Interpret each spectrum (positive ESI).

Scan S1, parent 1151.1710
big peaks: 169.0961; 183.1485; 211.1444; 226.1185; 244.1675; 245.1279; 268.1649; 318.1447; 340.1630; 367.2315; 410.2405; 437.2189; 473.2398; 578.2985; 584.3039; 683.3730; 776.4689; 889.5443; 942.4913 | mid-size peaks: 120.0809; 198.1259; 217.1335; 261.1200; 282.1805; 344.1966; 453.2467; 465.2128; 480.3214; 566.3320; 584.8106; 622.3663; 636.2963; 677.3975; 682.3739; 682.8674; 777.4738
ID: Small ions: 120.0809 C8H10N+. No confident formula. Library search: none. Elutes at 288 s.

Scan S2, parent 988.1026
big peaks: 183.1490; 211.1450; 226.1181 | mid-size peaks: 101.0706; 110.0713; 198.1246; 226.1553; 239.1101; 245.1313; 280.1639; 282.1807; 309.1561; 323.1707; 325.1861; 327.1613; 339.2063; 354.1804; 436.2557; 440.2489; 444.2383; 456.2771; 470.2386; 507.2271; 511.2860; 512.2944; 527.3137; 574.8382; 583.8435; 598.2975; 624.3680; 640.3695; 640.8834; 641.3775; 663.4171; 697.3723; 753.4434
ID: Small ions: 101.0706 C4H9N2O+. No confident formula. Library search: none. Elutes at 315 s.

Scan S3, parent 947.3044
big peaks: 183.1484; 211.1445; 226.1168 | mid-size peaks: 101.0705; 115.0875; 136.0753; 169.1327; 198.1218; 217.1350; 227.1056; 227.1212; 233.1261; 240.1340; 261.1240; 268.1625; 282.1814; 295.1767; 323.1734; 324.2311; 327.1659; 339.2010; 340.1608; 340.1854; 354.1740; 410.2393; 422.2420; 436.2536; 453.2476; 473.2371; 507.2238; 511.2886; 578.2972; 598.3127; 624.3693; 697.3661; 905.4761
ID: Small ions: 136.0753 C8H10NO+, 101.0705 C4H9N2O+. No confident formula. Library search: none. Elutes at 307 s.

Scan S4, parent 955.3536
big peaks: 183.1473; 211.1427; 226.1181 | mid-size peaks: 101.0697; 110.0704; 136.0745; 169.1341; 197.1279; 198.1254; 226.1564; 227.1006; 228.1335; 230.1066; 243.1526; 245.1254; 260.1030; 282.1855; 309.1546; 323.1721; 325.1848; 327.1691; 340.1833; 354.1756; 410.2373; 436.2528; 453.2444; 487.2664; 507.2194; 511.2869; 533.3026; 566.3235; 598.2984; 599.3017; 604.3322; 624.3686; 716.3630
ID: Small ions: 110.0704 C5H8N3+, 101.0697 C4H9N2O+. No confident formula. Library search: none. Elutes at 301 s.

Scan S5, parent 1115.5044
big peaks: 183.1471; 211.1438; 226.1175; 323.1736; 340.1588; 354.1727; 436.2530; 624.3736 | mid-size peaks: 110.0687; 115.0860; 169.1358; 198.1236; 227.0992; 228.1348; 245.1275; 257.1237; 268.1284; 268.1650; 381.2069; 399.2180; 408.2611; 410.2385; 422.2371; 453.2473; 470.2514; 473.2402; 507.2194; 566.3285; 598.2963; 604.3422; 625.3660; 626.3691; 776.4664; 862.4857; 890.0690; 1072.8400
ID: Small ions: 115.0860 C5H11N2O+. No confident formula. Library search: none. Elutes at 309 s.

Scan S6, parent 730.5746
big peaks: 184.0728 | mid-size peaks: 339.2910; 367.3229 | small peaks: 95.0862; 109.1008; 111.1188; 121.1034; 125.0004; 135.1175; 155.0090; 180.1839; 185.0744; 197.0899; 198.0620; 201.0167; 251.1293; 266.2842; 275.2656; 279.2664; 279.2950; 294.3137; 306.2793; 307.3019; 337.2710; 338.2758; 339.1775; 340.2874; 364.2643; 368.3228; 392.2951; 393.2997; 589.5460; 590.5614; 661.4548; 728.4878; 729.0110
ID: Ion formula probably C41H81NO7P+. Likely class: Glycerophospholipids. This scan alone may not settle the call. Confidence 0.89. Elutes at 570 s.
Fragment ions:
109.1008 = C8H13+
184.0728 = C5H15NO4P+
337.2710 = C21H37O3+
339.2910 = C24H37N+•
367.3229 = C26H41N+•

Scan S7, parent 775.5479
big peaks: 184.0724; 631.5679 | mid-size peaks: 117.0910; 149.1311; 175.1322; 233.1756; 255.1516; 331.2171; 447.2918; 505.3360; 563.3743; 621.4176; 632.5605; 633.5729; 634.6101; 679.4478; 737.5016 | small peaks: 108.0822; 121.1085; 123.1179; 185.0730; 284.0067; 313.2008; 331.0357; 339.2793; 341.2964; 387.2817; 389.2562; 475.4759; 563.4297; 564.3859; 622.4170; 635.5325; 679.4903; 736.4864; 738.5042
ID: Small ions: 149.1311 C11H17+, 117.0910 C6H13O2+. No confident formula. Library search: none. Elutes at 575 s.

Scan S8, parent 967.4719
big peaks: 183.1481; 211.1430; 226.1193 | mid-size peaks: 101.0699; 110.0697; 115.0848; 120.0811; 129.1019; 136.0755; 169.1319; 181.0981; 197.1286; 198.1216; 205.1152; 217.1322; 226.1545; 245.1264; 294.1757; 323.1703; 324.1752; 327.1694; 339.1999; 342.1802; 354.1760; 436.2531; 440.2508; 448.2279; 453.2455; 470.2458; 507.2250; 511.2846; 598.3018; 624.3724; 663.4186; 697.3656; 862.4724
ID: Small ions: 136.0755 C8H10NO+, 129.1019 C6H13N2O+, 101.0699 C4H9N2O+. No confident formula. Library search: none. Elutes at 303 s.

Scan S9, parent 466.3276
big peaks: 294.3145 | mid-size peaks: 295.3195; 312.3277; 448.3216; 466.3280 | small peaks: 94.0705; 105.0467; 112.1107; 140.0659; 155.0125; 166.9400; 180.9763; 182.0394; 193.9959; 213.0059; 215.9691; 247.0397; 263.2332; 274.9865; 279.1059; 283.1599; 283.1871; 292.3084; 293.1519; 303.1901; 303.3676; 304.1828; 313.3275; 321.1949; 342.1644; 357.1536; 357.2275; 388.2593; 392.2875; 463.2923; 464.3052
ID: Probably LPE O-18:1, C23H48NO6P, as [M+H]+. This scan alone may not settle the call. Confidence 0.71. Elutes at 438 s.
Fragment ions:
294.3145 = C20H40N+
466.3280 = C23H49NO6P+ precursor

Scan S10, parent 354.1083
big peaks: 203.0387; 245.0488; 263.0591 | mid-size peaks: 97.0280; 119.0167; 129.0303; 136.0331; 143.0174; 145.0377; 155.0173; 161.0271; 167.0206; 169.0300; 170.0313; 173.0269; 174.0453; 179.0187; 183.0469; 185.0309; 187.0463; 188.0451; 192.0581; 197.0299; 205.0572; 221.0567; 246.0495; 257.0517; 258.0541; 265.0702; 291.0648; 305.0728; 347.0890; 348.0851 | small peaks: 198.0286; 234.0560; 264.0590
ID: Mass differences fit C6H12O6 to 174.0453. Small ions: 97.0280 C5H5O2+. No confident formula. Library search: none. Elutes at 15 s.

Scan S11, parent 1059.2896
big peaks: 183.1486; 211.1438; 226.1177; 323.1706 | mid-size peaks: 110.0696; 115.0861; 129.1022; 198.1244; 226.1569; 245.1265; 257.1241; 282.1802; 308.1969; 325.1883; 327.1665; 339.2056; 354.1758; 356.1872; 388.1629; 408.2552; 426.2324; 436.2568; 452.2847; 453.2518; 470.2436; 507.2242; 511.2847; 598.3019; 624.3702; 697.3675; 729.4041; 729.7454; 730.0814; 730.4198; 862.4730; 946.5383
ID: Small ions: 129.1022 C6H13N2O+, 115.0861 C5H11N2O+. No confident formula. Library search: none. Elutes at 298 s.

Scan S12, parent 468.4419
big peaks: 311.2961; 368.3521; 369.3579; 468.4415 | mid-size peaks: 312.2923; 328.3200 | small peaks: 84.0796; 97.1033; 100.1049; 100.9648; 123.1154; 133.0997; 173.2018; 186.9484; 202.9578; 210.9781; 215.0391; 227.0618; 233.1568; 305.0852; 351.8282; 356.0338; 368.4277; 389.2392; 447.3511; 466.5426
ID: Likely CCCCCCCCCCCCCCCCCC(=O)OCCN1C(C)(C)CC(O)CC1(C)C or a close isomer (C29H57NO3, [M+H]+). This scan alone may not settle the call. Confidence 0.71. Elutes at 510 s.
Fragment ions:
84.0796 = C5H10N+
123.1154 = C9H15+
133.0997 = C10H13+
328.3200 = C20H42NO2+
368.3521 = C23H46NO2+
468.4415 = C29H58NO3+ precursor
Structure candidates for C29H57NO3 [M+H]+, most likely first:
0.71 CCCCCCCCCCCCCCCCCC(=O)OCCN1C(C)(C)CC(O)CC1(C)C
0.29 none of these

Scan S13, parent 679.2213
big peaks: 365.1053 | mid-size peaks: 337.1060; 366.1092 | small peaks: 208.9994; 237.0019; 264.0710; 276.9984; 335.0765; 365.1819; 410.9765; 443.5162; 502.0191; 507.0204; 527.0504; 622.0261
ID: Ranked ion formulas (unconfirmed): C27H39N2O18+ (score 0.14, explains 76%). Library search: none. Elutes at 50 s.

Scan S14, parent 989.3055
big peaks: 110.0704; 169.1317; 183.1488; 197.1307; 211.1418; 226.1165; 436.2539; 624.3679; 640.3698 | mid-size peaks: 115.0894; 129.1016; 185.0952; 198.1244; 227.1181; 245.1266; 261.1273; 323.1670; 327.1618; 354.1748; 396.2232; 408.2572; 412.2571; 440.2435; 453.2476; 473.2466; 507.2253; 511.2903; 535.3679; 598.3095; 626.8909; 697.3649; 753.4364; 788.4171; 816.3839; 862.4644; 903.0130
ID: Small ions: 129.1016 C6H13N2O+, 110.0704 C5H8N3+. No confident formula. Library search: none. Elutes at 323 s.

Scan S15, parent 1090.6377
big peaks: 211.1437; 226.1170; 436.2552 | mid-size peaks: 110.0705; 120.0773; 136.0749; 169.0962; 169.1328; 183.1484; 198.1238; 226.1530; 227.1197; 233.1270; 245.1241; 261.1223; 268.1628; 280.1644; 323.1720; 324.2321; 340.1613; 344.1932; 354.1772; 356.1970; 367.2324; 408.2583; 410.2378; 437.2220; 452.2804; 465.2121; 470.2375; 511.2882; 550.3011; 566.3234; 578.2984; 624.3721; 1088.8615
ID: Small ions: 169.1328 C9H17N2O+, 110.0705 C5H8N3+. No confident formula. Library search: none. Elutes at 307 s.

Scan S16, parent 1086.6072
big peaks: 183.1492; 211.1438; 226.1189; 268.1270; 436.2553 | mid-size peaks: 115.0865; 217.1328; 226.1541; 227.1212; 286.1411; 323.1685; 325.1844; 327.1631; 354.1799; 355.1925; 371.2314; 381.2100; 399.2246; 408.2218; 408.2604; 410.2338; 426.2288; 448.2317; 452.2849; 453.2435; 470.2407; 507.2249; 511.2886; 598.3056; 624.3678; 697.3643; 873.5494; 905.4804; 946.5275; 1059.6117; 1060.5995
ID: Small ions: 115.0865 C5H11N2O+. No confident formula. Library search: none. Elutes at 317 s.

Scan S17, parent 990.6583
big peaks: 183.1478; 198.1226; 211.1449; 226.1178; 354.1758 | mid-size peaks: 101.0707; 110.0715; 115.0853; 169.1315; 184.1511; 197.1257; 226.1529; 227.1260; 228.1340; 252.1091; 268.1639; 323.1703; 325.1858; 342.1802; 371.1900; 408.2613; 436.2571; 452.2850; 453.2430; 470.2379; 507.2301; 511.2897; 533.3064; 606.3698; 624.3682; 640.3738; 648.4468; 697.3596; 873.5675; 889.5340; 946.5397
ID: Small ions: 115.0853 C5H11N2O+, 101.0707 C4H9N2O+. No confident formula. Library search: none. Elutes at 317 s.

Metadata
Sample origin: Homo sapiens
Mass spectrometer: maXis
This injection: extract: methanol-water (4:1); clinical group: healthy; material: breast milk; method: positive ESI, C18 RP-UPLC, maXis Impact, 10 uL injection
